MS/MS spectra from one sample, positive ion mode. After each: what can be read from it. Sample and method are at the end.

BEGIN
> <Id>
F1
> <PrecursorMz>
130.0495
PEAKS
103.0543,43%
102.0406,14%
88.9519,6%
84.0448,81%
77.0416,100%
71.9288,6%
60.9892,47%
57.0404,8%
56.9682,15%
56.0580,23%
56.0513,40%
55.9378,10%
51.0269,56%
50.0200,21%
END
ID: Composition C5H8NO3+; not identified further. Some main peaks are unassigned, so the spectrum may be mixed. Retention 21.0 min.

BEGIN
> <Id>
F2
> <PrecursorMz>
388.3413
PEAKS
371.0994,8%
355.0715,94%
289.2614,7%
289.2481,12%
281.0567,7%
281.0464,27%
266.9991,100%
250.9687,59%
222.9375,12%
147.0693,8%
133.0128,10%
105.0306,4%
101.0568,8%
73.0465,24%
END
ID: Likely siloxane background ion. Confidence 0.95. Retention 21.0 min.

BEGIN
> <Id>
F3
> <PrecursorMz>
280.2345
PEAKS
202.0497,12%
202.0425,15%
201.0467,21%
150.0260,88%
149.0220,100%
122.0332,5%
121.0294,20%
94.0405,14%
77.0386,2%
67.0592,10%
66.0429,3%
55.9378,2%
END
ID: Tentative composition C18H31O2+. What was isolated is the M+1 isotope of that ion. Retention 20.9 min.

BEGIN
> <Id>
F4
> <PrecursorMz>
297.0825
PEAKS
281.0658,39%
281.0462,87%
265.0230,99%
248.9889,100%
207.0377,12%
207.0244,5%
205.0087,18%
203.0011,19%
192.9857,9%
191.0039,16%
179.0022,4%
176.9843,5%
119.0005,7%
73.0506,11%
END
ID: Likely siloxane background ion. Confidence 0.95. Retention 20.8 min.

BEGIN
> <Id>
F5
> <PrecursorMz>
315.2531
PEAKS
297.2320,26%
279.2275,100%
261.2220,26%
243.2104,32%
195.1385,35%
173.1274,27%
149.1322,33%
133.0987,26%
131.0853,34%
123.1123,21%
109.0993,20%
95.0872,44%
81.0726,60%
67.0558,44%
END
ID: Tentative composition C18H35O4+. Another ion of the same compound would help confirm this. Some main peaks are unassigned, so the spectrum may be mixed. Retention 21.2 min.

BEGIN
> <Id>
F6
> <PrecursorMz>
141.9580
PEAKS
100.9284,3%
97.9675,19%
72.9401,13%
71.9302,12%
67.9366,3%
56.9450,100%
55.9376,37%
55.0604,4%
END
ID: Likely inorganic or metal-containing ion. Confidence 0.80. Retention 20.8 min.

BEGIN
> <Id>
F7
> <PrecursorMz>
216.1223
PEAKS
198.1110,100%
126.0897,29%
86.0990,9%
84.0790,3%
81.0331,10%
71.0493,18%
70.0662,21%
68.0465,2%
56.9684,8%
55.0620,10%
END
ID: Losses from the precursor: C6H10O4 to 70.0662. By mass alone: 70.0662 C4H8N+. No confident formula. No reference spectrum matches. Retention 20.8 min.

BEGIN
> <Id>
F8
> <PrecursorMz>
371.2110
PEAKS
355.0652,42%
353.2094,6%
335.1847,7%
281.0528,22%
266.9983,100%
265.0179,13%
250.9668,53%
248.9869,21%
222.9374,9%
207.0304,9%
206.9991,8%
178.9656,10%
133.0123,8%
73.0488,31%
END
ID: Likely siloxane background ion. Confidence 0.95. Retention 20.9 min.

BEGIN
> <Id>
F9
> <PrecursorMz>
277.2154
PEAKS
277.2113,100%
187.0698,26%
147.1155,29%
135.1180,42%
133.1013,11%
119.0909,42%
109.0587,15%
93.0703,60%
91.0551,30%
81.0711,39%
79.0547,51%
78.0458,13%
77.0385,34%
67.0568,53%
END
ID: By mass alone: 135.1180 C10H15+, 133.1013 C10H13+, 93.0703 C7H9+, 91.0551 C7H7+, 81.0711 C6H9+, 79.0547 C6H7+, 77.0385 C6H5+. No confident formula. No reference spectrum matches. Retention 20.7 min.

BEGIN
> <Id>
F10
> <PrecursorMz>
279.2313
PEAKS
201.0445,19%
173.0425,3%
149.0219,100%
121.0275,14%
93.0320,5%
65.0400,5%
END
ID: Composition C18H31O2+; not identified further. This scan alone may not settle the call. Some main peaks are unassigned, so the spectrum may be mixed. Retention 20.9 min.

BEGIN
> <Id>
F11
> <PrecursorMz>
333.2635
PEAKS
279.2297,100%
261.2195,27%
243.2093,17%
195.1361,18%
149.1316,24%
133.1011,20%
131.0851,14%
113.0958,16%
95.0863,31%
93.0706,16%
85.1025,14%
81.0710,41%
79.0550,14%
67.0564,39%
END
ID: By mass alone: 133.1011 C10H13+, 131.0851 C10H11+, 95.0863 C7H11+, 93.0706 C7H9+, 81.0710 C6H9+, 79.0550 C6H7+. No confident formula. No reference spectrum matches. Retention 21.2 min.

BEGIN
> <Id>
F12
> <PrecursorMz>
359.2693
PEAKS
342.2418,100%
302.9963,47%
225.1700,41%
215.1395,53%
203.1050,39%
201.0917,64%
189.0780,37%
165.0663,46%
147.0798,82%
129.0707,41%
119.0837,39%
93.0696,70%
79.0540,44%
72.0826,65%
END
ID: Formula candidates: C22H35N2O2+ 0.71. If right, neutral C22H34N2O2, [M+H]+. Assuming C22H35N2O2+: assigned ions: 342.2418 C22H32NO2+, 201.0917 C13H13O2+, 165.0663 C8H9N2O2+, 147.0798 C10H11O+, 129.0707 C10H9+, 93.0696 C7H9+, 79.0540 C6H7+. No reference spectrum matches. Retention 21.0 min.

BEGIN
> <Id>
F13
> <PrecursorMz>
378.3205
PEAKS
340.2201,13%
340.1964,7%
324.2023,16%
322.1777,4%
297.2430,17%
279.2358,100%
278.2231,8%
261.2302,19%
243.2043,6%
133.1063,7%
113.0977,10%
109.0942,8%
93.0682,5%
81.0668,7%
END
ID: Tentative composition C20H44NO5+. The call may need more than this one scan. Some main peaks are unassigned, so the spectrum may be mixed. Retention 21.2 min.

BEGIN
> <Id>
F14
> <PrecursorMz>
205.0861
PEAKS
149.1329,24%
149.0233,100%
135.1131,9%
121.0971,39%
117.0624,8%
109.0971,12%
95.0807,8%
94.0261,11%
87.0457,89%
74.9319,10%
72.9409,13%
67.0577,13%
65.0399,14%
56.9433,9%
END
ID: Tentative composition C12H13O3+. Some main peaks are unassigned, so the spectrum may be mixed. Retention 20.8 min.

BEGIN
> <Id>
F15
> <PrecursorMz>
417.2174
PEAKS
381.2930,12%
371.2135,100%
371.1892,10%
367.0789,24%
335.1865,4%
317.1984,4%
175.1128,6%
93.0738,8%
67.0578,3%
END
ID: Losses from the precursor: CH2O2 to 371.2135. Formula candidates: C26H29N2O3+ 0.55. If right, neutral C26H28N2O3, [M+H]+. Assuming C26H29N2O3+: main product ions: 371.2135 C25H27N2O+, 175.1128 C12H15O+. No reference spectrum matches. Retention 20.7 min.

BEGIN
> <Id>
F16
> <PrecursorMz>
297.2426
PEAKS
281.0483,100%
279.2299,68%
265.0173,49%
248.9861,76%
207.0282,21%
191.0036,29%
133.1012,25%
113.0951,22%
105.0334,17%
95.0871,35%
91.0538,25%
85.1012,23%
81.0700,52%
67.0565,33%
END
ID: Tentative composition C18H33O3+. Some main peaks are unassigned, so the spectrum may be mixed. Retention 21.2 min.

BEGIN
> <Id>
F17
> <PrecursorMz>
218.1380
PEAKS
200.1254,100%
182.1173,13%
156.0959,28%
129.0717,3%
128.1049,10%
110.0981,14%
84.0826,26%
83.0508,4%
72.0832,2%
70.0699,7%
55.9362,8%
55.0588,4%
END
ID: Tentative composition C10H20NO4+. Another ion of the same compound would help confirm this. Retention 20.8 min.

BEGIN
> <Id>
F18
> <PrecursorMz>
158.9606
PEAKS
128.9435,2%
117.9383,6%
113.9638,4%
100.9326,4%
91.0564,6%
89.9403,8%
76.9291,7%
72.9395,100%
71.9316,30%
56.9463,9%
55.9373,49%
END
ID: Likely inorganic or metal-containing ion. Confidence 0.80. Retention 20.8 min.

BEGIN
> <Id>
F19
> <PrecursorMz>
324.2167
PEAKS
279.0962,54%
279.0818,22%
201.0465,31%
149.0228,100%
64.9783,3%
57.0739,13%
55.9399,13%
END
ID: Likely formula C18H26O4 ([M+NH4]+, ion C18H30NO4+). Some main peaks are unassigned, so the spectrum may be mixed. Retention 20.8 min.

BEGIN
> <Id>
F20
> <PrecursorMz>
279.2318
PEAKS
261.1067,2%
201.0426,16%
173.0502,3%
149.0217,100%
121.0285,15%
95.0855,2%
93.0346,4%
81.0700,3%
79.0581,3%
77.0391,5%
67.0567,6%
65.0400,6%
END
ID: Composition C18H31O2+; not identified further. This scan alone may not settle the call. Some main peaks are unassigned, so the spectrum may be mixed. Retention 21.2 min.

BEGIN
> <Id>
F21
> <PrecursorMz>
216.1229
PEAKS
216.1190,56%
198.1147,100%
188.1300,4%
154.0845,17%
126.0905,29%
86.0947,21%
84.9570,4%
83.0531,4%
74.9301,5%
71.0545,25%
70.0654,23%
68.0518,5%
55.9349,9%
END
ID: Tentative composition C10H18NO4+. This scan alone may not settle the call. Retention 20.8 min.

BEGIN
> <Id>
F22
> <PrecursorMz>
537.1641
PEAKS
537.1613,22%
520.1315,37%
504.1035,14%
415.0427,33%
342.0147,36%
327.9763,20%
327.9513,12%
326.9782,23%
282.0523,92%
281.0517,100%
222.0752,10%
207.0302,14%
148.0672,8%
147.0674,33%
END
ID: Likely siloxane background ion. This scan alone may not settle the call. Confidence 0.93. Retention 21.0 min.

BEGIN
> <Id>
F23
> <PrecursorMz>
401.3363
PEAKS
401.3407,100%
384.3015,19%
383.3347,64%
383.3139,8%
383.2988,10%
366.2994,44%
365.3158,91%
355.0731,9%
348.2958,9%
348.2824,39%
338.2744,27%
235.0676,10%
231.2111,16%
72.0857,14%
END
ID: Losses from the precursor: H2O + NH3 to 366.2994, 2 H2O to 365.3158. No confident formula. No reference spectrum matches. Retention 21.1 min.

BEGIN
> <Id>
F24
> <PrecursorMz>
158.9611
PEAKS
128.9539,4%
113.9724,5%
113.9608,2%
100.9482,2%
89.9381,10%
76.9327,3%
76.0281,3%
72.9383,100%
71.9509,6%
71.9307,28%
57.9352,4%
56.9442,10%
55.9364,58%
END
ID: Likely inorganic or metal-containing ion. Confidence 0.80. Retention 20.8 min.

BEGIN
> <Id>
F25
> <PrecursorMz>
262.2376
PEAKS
262.2381,87% (C14H32NO3+ (precursor))
214.2183,100% (C13H28NO+ (loss of CH4O2))
174.9754,3%
88.0788,17%
84.9612,6%
END
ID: Likely formula C14H31NO3 ([M+H]+, ion C14H32NO3+). Confidence 0.76. Retention 20.8 min.

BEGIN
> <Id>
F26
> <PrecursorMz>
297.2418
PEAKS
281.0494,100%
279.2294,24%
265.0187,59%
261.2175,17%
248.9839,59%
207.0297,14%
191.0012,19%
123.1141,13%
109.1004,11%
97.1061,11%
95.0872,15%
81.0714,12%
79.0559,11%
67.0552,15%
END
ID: Composition C18H33O3+; not identified further. This scan alone may not settle the call. Some main peaks are unassigned, so the spectrum may be mixed. Retention 20.9 min.

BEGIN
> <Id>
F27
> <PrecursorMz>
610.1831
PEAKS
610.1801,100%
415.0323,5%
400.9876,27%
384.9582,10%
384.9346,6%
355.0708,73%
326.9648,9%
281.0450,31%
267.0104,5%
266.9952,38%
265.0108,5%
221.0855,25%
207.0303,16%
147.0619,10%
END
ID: Likely siloxane background ion. Confidence 0.95. Retention 20.8 min.

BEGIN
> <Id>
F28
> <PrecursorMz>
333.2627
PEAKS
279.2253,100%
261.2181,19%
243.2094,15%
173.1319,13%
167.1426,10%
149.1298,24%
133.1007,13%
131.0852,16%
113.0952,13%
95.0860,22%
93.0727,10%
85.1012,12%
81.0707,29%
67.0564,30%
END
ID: Tentative composition C18H37O5+. Some main peaks are unassigned, so the spectrum may be mixed. Retention 20.7 min.

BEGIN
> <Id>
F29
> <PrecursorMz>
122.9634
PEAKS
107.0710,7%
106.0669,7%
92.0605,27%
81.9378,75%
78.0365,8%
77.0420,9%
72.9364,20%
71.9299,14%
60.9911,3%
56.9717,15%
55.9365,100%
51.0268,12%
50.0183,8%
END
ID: Likely inorganic or metal-containing ion. Confidence 0.80. Retention 20.9 min.

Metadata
Source given for the study: vinegar
Mass spectrometer: Agilent 5977B,  TripleTOF5600
Material: commercial vinegar
Title: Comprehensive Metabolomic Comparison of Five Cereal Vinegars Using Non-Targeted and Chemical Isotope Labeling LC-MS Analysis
